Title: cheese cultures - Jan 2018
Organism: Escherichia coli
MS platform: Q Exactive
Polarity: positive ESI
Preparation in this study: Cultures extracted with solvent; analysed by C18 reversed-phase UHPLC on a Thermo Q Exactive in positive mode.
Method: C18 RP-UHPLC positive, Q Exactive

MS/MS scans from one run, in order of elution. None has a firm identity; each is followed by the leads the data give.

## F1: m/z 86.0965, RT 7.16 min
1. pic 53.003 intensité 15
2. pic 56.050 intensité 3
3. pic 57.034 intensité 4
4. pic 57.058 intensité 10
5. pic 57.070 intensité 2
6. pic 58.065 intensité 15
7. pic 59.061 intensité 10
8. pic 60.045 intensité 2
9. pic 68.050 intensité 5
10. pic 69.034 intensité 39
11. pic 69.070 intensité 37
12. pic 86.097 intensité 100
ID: Likely formula C5H11N ([M+H]+, ion C5H12N+).

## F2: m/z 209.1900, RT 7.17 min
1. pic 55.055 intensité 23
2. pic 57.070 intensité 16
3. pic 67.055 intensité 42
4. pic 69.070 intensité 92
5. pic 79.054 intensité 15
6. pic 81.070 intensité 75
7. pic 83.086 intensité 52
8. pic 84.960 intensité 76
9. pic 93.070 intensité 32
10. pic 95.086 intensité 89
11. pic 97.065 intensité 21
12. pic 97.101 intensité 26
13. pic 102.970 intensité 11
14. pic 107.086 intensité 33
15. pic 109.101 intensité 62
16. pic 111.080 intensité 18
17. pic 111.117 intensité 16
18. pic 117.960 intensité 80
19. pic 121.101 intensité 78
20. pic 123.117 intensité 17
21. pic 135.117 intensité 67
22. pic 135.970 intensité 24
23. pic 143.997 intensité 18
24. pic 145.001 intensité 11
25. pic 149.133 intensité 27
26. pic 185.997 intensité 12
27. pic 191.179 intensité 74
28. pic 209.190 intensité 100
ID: Tentatively the lipid FA 14:1 (C14H26O2, [M+H-H2O]+). Confidence 0.61.
Peaks: 55.055: C4H7+; 57.070: C4H9+; 67.055: C5H7+; 69.070: C5H9+; 79.054: C6H7+; 81.070: C6H9+; 83.086: C6H11+; 93.070: C7H9+; 95.086: C7H11+; 97.065: C6H9O+; 97.101: C7H13+; 107.086: C8H11+; 109.101: C8H13+; 111.080: C7H11O+; 111.117: C8H15+; 121.101: C9H13+; 123.117: C9H15+; 135.117: C10H15+; 149.133: C11H17+; 191.179: C14H23+; 209.190: C14H25O+ (precursor)

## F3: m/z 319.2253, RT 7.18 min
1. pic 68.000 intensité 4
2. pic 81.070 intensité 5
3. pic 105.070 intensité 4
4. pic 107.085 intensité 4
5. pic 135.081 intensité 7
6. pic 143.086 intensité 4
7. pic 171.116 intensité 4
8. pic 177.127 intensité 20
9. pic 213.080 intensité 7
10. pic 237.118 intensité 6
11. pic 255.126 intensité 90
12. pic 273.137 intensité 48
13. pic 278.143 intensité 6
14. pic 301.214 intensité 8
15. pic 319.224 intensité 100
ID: By mass alone: 135.081 C9H11O+, 81.070 C6H9+. No confident formula. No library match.

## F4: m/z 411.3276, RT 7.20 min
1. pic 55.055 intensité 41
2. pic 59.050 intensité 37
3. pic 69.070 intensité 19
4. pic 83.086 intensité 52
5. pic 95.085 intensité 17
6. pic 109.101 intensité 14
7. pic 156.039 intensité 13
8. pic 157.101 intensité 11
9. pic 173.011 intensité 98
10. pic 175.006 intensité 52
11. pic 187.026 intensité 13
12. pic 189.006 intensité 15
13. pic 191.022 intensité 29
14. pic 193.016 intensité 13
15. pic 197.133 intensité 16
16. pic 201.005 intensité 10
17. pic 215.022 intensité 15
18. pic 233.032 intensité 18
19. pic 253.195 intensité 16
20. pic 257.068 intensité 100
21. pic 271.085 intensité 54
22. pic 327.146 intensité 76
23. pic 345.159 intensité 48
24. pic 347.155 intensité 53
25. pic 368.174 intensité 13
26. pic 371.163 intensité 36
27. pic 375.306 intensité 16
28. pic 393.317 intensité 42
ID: Mass differences fit H2O to 393.317, 2 H2O to 375.306. By mass alone: 157.101 C12H13+, 109.101 C8H13+, 95.085 C7H11+, 83.086 C6H11+, 69.070 C5H9+, 59.050 C3H7O+, 55.055 C4H7+. No confident formula. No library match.

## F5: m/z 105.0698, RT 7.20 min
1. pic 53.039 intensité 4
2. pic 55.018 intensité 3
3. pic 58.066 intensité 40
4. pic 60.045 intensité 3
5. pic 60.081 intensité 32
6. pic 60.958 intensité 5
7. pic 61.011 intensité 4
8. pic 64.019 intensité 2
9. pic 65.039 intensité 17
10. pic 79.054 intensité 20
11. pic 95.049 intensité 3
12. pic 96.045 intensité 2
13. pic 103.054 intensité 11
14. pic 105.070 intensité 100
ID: The ion is C8H9+.

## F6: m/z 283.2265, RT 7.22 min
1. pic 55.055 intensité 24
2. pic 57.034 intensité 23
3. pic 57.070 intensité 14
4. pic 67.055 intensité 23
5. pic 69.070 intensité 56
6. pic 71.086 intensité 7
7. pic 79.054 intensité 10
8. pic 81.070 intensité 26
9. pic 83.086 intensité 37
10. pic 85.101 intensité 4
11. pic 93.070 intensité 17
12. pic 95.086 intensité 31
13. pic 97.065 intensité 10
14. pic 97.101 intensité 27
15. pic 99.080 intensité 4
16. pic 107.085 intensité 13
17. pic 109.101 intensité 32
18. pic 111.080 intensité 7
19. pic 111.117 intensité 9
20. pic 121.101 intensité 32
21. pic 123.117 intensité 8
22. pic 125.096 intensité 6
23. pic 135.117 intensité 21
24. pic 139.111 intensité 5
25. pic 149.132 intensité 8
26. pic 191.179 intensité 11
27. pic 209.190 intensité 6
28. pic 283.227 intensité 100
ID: Likely formula C17H32O4 ([M+H-H2O]+, ion C17H31O3+). Class: Glycerolipids. Confidence 0.81.
Peaks: 55.055: C4H7+; 57.034: C3H5O+; 57.070: C4H9+; 67.055: C5H7+; 69.070: C5H9+; 71.086: C5H11+; 79.054: C6H7+; 81.070: C6H9+; 83.086: C6H11+; 85.101: C6H13+; 93.070: C7H9+; 95.086: C7H11+; 97.065: C6H9O+; 97.101: C7H13+; 99.080: C6H11O+; 107.085: C8H11+; 109.101: C8H13+; 111.080: C7H11O+; 111.117: C8H15+; 121.101: C9H13+; 123.117: C9H15+; 125.096: C8H13O+; 135.117: C10H15+; 139.111: C9H15O+; 149.132: C11H17+; 191.179: C14H23+; 209.190: C14H25O+; 283.227: C17H31O3+ (precursor)

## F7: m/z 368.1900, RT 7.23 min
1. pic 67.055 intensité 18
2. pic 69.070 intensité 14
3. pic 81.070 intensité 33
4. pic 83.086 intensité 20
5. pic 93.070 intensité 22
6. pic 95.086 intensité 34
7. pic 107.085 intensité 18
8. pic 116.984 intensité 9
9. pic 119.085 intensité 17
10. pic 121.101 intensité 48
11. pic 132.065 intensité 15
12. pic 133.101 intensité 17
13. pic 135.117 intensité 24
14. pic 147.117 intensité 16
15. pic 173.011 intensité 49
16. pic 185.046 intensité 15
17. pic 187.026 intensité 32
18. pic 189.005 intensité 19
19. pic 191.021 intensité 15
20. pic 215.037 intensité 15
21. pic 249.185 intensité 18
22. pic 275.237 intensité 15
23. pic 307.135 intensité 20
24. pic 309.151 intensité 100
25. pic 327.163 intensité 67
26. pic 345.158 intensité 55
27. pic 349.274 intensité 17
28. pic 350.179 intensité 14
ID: Mass differences fit H2O to 350.179. By mass alone: 147.117 C11H15+, 135.117 C10H15+, 133.101 C10H13+, 132.065 C5H10NO3+, 121.101 C9H13+, 119.085 C9H11+, 107.085 C8H11+, 95.086 C7H11+, 93.070 C7H9+, 83.086 C6H11+, 81.070 C6H9+, 69.070 C5H9+, 67.055 C5H7+. No confident formula. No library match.

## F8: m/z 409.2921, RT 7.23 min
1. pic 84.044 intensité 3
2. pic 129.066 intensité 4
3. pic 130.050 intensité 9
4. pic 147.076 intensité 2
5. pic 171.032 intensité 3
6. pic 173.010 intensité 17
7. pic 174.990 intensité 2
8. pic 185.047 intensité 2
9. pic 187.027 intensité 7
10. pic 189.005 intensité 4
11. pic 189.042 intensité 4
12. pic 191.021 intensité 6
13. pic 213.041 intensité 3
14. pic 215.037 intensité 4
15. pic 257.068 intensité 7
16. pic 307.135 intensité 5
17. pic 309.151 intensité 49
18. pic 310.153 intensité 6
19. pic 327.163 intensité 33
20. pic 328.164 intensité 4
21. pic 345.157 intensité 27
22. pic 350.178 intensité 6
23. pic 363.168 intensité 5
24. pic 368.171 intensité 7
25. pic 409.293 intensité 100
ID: By mass alone: 130.050 C5H8NO3+, 129.066 C5H9N2O2+, 84.044 C4H6NO+. No confident formula. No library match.

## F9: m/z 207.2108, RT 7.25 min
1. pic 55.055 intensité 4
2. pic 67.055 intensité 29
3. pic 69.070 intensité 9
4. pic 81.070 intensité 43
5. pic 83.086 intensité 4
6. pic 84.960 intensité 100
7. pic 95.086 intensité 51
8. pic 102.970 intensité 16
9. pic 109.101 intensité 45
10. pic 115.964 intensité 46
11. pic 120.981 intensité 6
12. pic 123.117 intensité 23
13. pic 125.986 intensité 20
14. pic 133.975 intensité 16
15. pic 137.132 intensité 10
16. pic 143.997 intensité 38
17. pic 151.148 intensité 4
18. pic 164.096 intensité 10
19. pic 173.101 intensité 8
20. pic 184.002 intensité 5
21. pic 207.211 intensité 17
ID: The ion is C15H27+. This ion alone may not settle the call. Some main peaks are unassigned, so the spectrum may be mixed.

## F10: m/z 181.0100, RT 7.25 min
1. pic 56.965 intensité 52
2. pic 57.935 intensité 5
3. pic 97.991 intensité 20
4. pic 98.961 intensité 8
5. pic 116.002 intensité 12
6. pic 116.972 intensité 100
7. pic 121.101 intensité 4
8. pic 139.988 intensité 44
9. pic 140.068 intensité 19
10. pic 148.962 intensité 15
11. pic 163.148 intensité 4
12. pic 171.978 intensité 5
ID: Likely inorganic or metal-containing ion. Confidence 0.80.

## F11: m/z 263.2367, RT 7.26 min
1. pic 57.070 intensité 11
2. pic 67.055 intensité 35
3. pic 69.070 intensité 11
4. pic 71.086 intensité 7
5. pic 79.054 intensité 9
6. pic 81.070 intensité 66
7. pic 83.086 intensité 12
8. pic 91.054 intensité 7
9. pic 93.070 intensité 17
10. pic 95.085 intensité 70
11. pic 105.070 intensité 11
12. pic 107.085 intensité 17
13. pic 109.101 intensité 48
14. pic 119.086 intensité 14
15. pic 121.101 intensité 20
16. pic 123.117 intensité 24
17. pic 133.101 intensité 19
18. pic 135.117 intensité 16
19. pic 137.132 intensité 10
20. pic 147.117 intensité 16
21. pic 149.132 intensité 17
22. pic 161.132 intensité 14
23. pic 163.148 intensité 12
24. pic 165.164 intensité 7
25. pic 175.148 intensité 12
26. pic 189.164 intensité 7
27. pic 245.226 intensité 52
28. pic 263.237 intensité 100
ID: The ion is C18H31O+. Class: Fatty Acyls. Confidence 1.00.
Peaks: 57.070: C4H9+; 67.055: C5H7+; 69.070: C5H9+; 71.086: C5H11+; 79.054: C6H7+; 81.070: C6H9+; 83.086: C6H11+; 91.054: C7H7+; 93.070: C7H9+; 95.085: C7H11+; 105.070: C8H9+; 107.085: C8H11+; 109.101: C8H13+; 119.086: C9H11+; 121.101: C9H13+; 123.117: C9H15+; 133.101: C10H13+; 135.117: C10H15+; 137.132: C10H17+; 147.117: C11H15+; 149.132: C11H17+; 161.132: C12H17+; 163.148: C12H19+; 165.164: C12H21+; 175.148: C13H19+; 189.164: C14H21+; 245.226: C18H29+; 263.237: C18H31O+ (precursor)

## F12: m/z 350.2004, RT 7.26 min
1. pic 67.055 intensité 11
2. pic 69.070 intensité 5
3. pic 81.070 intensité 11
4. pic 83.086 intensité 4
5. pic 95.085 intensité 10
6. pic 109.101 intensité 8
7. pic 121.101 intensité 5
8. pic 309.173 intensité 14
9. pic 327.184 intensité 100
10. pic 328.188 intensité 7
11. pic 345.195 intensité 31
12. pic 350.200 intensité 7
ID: By mass alone: 121.101 C9H13+, 109.101 C8H13+, 95.085 C7H11+, 81.070 C6H9+, 69.070 C5H9+, 67.055 C5H7+. No confident formula. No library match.

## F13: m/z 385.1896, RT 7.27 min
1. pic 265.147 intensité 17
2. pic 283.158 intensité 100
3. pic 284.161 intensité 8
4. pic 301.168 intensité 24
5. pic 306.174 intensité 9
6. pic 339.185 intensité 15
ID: Mass differences fit CH2O2 to 339.185. Candidate ion formulas, none certain: C17H29N4O4S+ (90% of fragment height). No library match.

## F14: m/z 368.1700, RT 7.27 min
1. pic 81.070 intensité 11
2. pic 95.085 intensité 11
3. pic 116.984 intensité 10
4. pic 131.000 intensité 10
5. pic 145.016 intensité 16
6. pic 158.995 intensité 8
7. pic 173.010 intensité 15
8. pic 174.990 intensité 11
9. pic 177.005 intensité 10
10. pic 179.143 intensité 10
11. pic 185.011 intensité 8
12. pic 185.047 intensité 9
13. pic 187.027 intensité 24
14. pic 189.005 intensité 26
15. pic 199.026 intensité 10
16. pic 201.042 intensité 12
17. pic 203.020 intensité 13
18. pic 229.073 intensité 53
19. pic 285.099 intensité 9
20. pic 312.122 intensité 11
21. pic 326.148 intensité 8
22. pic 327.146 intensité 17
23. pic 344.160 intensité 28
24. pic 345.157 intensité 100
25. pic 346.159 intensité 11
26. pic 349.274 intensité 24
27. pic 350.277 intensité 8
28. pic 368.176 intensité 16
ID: By mass alone: 95.085 C7H11+, 81.070 C6H9+. No confident formula. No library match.

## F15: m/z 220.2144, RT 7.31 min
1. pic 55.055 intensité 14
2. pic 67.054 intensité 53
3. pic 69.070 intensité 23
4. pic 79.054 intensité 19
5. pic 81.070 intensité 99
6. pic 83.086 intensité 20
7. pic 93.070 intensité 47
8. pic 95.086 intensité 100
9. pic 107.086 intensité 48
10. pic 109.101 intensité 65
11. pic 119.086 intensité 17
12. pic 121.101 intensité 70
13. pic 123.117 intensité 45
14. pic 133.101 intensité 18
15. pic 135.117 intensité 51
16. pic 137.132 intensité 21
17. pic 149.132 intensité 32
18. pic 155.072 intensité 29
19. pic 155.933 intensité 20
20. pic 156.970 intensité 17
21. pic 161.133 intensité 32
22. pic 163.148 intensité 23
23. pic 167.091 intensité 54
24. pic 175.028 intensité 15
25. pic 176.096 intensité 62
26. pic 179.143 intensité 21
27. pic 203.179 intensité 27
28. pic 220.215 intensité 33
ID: Tentative composition C16H27+. What was isolated is the M+1 isotope of that ion. Confidence 0.73.
